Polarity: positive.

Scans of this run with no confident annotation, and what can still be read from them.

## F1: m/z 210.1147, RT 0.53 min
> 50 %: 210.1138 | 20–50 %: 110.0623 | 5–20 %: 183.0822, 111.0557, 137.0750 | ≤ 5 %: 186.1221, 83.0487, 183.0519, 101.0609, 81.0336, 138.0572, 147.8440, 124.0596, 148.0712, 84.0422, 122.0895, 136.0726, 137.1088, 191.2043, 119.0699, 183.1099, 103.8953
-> Low-mass fragments fit 119.0699 C5H11O3+.

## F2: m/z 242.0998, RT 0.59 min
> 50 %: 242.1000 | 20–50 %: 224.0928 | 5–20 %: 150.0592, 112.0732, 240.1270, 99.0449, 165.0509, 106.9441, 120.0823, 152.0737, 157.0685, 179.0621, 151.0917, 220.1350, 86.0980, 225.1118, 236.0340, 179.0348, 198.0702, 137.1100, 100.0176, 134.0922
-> The ion is C9H17NNaO5+. This ion alone may not settle the call.

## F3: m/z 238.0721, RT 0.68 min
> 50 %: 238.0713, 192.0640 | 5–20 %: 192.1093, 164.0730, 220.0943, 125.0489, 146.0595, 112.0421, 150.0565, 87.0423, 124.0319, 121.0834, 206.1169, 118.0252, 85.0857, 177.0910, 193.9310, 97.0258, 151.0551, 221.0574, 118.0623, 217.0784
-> The ion is C11H12NO5+. A better scan would help confirm this.

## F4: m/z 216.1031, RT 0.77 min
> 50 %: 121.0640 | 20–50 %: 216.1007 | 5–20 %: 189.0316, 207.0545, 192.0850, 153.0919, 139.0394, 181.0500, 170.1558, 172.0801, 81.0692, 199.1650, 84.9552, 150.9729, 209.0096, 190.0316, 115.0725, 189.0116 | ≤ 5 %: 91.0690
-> Low-mass fragments fit 81.0692 C6H9+. Formula candidates: C13H14NO2+ (27% of fragment height).

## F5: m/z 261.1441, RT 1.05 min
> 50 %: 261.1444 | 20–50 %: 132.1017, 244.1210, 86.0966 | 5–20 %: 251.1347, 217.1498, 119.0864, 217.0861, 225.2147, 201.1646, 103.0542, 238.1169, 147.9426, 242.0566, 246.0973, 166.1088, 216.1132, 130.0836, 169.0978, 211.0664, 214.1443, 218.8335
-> Likely formula C11H20N2O5 ([M+H]+, ion C11H21N2O5+).

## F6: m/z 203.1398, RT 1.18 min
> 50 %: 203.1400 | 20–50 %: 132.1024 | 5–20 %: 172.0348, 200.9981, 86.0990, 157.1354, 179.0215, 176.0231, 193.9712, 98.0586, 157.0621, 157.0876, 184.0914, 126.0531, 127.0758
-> Likely formula C9H18N2O3 ([M+H]+, ion C9H19N2O3+).

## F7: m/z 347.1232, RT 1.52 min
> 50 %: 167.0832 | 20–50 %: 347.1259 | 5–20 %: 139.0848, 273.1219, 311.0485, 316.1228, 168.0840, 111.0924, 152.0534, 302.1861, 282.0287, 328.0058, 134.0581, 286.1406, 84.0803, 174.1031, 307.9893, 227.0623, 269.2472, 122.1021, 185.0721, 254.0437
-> Neutral losses: C2H2O3 to 273.1219. Low-mass fragments fit 111.0924 C6H11N2+, 84.0803 C5H10N+.

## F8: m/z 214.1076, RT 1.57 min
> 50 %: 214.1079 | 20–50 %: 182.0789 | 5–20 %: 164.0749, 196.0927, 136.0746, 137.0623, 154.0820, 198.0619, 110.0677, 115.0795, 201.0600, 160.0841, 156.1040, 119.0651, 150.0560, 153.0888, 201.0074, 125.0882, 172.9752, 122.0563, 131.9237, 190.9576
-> Ion formula probably C10H16NO4+. Much of the strong signal is not assigned to this ion.

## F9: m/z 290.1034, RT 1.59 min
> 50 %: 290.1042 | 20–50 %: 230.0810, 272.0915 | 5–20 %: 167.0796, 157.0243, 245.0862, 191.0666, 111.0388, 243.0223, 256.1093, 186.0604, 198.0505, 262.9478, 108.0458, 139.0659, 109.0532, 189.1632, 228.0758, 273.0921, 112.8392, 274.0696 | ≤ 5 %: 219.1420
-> Ion formula probably C15H16NO5+.

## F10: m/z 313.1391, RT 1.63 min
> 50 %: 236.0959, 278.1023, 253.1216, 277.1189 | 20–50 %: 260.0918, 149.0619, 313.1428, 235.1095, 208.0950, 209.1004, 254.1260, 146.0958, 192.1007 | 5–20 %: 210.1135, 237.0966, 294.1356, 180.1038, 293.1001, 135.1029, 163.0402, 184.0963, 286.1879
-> Neutral losses: H2O + NH3 to 278.1023, 2 H2O to 277.1189, C5H7NO3 to 184.0963. Low-mass fragments fit 146.0958 C10H12N+.

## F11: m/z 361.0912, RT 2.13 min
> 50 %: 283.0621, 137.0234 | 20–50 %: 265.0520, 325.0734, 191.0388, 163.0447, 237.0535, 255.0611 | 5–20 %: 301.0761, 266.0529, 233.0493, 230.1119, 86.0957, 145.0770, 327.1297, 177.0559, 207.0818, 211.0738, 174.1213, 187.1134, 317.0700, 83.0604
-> Low-mass fragments fit 86.0957 C5H12N+, 83.0604 C4H7N2+. Possible markers: 86.0957 (leucine or isoleucine immonium).

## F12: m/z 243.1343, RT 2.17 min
> 50 %: 197.1278 [C10H17N2O2+], 132.1025 [C6H14NO2+], 84.0436 [C4H6NO+] | 20–50 %: 198.1357, 196.1035 | 5–20 %: 225.1292, 195.1070, 133.0725, 133.1060, 149.0426, 129.0634, 202.9981, 210.0328, 197.0842, 86.0980, 132.0648 [C5H10NO3+], 228.0575, 181.9927, 125.0241 [C6H5O3+], 111.9700, 189.1317, 113.0757
-> Likely formula C11H18N2O4 ([M+H]+, ion C11H19N2O4+). Likely class: Carboxylic acids and derivatives.
Possible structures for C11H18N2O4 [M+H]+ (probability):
- Pyroglutamylleucine, CC(C)CC(NC(=O)C1CCC(=O)N1)C(=O)O: 0.38
- PyroglutamylIsoleucine, CCC(C)C(NC(=O)C1CCC(=O)N1)C(=O)O: 0.10
- 2-[(5-oxopyrrolidine-2-carbonyl)amino]hexanoic acid, CCCCC(NC(=O)C1CCC(=O)N1)C(=O)O: 0.03
- none of these: 0.49

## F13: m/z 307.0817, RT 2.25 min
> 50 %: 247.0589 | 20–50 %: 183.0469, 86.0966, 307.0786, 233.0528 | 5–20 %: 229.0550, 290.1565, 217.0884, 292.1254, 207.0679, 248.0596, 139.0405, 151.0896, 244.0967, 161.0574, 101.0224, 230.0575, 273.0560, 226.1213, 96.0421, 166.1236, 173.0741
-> Neutral losses: C2H4O2 to 247.0589. Low-mass fragments fit 86.0966 C5H12N+. Possible markers: 86.0966 (leucine or isoleucine immonium).

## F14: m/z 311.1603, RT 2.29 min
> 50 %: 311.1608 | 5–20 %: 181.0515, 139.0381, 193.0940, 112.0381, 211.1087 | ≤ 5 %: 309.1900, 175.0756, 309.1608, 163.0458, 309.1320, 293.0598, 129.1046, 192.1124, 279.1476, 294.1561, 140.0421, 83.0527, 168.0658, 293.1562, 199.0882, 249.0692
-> Low-mass fragments fit 168.0658 C8H10NO3+. Formula candidates: C15H23N2O5+ (60% of fragment height).

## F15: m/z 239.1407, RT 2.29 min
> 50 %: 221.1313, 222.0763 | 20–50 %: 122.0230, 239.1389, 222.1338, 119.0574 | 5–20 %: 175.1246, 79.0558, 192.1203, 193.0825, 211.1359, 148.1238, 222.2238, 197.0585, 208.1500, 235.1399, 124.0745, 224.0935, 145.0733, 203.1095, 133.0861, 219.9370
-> The ion is C12H19N2O3+. A better scan would help confirm this.

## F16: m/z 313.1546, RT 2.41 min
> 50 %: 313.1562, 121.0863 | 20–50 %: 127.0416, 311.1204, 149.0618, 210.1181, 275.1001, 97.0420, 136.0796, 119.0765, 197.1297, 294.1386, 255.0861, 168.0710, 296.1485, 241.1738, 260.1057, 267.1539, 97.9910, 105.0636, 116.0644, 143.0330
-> Likely formula C18H20N2O3 ([M+H]+, ion C18H21N2O3+). Much of the strong signal is not assigned to this ion.

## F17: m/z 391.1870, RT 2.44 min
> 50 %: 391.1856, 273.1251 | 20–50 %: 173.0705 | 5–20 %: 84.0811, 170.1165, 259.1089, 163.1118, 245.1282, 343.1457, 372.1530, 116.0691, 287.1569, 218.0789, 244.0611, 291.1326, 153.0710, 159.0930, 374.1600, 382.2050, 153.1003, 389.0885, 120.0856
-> Neutral losses: NH3 to 374.1600, C6H10O4 to 245.1282. Low-mass fragments fit 84.0811 C5H10N+. Possible markers: 84.0811 (lysine or pipecolate immonium).

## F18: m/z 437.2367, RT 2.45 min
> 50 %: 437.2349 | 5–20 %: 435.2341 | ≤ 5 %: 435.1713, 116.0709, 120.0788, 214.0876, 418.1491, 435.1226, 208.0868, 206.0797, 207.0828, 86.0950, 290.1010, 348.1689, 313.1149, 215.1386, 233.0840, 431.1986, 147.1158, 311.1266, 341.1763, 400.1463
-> Low-mass fragments fit 116.0709 C5H10NO2+.

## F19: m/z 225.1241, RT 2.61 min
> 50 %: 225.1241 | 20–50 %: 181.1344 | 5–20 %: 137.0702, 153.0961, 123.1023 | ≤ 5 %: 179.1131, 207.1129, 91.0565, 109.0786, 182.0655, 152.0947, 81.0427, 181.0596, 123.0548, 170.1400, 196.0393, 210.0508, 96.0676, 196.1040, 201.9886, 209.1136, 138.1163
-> Ion formula probably C11H17N2O3+.

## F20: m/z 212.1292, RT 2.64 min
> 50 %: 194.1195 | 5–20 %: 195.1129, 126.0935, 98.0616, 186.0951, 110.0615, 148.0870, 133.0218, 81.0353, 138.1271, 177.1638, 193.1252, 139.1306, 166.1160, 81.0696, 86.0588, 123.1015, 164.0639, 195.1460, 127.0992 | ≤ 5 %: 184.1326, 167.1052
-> Ion formula probably C11H18NO3+. A better scan would help confirm this.

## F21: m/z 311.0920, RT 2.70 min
> 50 %: 223.0753 [C15H11O2+], 251.0715 [C16H11O3+] | 20–50 %: 237.0912 [C16H13O2+], 147.0449 [C9H7O2+], 265.0862 [C17H13O3+] | 5–20 %: 269.0825, 252.0724, 225.0901 [C15H13O2+], 166.0841, 284.0941, 168.1021, 283.0981 [C17H15O4+], 291.1743, 292.1727, 205.0662, 249.0958, 309.1883, 293.0777, 224.0821, 194.0685, 233.0586 [C16H9O2+], 209.1181
-> Likely formula C18H14O5 ([M+H]+, ion C18H15O5+).

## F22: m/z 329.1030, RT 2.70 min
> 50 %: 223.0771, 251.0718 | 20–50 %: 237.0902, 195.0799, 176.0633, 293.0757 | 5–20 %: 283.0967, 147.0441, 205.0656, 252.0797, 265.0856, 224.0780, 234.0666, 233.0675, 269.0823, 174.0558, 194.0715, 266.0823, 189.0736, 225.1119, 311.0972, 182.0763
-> Ion formula probably C18H17O6+. A better scan would help confirm this.
